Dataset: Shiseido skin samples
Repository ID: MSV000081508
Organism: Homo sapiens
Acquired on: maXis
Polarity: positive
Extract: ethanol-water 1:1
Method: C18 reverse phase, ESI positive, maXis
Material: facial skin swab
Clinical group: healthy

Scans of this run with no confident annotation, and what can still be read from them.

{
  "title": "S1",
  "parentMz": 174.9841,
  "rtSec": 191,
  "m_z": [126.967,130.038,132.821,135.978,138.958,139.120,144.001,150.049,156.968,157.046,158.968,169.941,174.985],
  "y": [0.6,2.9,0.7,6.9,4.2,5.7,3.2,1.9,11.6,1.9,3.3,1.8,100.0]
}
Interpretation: Reads as inorganic or metal-containing ion. A better scan would help confirm this. Estimated probability 0.76.

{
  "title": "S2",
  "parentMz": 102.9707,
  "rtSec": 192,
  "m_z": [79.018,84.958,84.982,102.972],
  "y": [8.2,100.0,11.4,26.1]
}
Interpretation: Reads as inorganic or metal-containing ion. A better scan would help confirm this. Estimated probability 0.76.

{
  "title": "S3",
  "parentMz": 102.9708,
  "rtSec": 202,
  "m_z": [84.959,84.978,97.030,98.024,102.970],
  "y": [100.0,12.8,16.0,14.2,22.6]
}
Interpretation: Reads as inorganic or metal-containing ion. A better scan would help confirm this. Estimated probability 0.78.
